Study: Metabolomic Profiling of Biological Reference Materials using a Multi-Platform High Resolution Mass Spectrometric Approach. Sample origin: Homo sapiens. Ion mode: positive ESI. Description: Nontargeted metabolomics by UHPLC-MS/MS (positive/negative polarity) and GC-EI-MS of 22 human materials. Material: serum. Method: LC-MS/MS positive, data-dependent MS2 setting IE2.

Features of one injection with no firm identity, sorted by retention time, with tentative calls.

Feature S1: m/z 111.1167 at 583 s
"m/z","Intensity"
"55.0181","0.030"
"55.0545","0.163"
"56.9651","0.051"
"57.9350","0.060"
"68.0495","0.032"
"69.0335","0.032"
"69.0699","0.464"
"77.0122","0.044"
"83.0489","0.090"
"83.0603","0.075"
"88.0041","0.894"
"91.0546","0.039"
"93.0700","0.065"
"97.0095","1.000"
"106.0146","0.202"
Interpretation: Composition C8H15+; not identified further. Much of the strong signal is not assigned to this ion.

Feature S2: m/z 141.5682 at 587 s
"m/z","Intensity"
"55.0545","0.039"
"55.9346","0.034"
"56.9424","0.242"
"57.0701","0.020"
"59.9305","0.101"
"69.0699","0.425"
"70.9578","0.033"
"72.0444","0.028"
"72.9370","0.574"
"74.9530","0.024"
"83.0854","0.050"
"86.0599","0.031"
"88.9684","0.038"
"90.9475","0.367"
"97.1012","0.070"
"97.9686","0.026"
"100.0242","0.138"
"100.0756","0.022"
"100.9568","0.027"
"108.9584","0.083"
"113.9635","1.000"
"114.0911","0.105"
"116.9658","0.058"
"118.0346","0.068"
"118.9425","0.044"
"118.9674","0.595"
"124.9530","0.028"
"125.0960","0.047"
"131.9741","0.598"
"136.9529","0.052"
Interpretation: No confident match or formula.

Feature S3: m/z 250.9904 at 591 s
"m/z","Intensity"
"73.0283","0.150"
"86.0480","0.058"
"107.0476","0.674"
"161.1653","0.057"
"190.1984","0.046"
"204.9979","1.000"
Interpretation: Best ion formula, uncertain: C7H4N2NaO7+.

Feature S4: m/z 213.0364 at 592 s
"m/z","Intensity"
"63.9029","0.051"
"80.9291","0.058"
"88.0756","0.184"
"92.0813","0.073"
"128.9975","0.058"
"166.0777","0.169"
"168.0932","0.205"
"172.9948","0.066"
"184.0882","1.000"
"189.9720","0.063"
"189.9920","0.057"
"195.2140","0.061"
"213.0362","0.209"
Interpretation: Best ion formula, uncertain: C7H10NaO6+. This ion alone may not settle the call. Much of the strong signal is not assigned to this ion.

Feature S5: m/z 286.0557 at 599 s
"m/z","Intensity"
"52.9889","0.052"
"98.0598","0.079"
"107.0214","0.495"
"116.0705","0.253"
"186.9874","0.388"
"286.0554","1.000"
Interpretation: Low-mass fragments fit 116.0705 C5H10NO2+, 98.0598 C5H8NO+. Ranked ion formulas (unconfirmed): C11H12NO8+ (score 0.63, explains 90%). Top candidate: [M+H]+ of C11H11NO8.

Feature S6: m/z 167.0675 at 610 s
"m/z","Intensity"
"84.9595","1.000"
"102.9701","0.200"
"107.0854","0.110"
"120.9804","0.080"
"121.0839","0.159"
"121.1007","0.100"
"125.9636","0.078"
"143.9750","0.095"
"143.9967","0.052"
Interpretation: Likely inorganic or metal-containing ion. Confidence 0.80.

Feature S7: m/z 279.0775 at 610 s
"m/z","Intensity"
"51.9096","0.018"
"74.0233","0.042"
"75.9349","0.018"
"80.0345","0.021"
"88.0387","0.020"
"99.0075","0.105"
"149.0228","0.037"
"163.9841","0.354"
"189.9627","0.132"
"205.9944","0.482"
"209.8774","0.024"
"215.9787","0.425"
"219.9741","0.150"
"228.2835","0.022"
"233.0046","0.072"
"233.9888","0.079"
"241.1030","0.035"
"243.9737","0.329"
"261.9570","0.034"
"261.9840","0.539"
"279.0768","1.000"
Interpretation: Low-mass fragments fit 99.0075 C4H3O3+, 74.0233 C2H4NO2+.

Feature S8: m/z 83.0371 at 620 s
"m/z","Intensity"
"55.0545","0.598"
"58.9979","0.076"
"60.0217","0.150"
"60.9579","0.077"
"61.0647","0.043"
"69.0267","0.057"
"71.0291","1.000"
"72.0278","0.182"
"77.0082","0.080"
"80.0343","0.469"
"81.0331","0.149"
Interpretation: No confident match or formula.

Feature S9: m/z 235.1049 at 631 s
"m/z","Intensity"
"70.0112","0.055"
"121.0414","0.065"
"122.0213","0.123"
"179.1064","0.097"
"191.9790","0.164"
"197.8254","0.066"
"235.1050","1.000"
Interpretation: Best ion formula, uncertain: C10H16N2NaO3+. A better scan would help confirm this.

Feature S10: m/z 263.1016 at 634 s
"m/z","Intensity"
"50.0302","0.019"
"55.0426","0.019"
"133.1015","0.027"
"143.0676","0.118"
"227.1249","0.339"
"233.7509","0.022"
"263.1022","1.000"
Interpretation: Mass differences fit HCl to 227.1249. Low-mass fragments fit 133.1015 C10H13+.

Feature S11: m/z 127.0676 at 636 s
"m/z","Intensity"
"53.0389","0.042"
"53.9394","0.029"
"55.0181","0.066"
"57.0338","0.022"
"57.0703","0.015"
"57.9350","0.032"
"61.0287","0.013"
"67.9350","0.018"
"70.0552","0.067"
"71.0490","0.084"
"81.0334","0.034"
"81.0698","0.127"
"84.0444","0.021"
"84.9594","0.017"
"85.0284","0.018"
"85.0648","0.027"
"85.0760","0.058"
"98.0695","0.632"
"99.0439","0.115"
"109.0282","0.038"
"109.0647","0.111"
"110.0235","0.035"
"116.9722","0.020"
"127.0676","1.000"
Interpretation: Not annotated.

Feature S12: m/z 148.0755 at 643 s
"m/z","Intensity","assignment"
"55.0180","0.084","C3H3O+ (C6H7N lost)"
"56.8932","0.045",""
"56.9570","0.041",""
"65.9220","0.039",""
"75.9600","0.038",""
"80.0814","0.045",""
"84.9246","0.038",""
"106.0650","0.151","C7H8N+ (C2H2O lost)"
"106.9042","0.092",""
"120.0443","0.232","C7H6NO+ (C2H4 lost)"
"120.0805","0.125","C8H10N+ (CO lost)"
"124.0151","0.057",""
"130.0650","1.000","C9H8N+ (H2O lost)"
"148.0751","0.799","C9H10NO+ (precursor)"
Interpretation: Likely formula C9H9NO ([M+H]+, ion C9H10NO+). Confidence 0.73.

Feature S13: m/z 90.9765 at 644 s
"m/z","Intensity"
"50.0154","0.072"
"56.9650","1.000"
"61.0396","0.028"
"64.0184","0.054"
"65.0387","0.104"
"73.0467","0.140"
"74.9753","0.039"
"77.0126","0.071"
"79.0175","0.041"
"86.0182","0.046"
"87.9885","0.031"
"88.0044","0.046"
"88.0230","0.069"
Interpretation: Unassigned.

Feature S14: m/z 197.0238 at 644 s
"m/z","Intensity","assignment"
"63.9949","0.344","CH3ClN+"
"78.0104","0.129","C2H5ClN+"
"82.0650","0.088","C5H8N+"
"86.0558","0.045",""
"93.0979","0.053",""
"107.0000","0.057","C2H4ClN2O+ (C4H7Cl lost)"
"111.9716","0.229","C2H4Cl2N+ (C4H7NO lost)"
"118.0417","0.933","C5H9ClN+ (CH2ClNO lost)"
"154.0182","1.000","C5H10Cl2N+ (HNCO lost)"
"161.0474","0.186","C6H10ClN2O+ (HCl lost)"
"162.0421","0.064",""
"169.0352","0.172",""
"197.0254","0.438","C6H11Cl2N2O+ (precursor)"
Interpretation: Likely formula C6H10Cl2N2O ([M+H]+, ion C6H11Cl2N2O+). Confidence 0.88.

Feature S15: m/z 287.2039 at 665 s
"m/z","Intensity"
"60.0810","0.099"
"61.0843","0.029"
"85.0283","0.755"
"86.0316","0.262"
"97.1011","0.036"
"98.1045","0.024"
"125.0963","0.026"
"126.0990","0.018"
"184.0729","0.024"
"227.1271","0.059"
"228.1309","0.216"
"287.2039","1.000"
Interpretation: Composition C15H28NO4+; not identified further. Likely class: Fatty Acyls. The selected precursor is its M+1 isotope peak. Confidence 0.98.
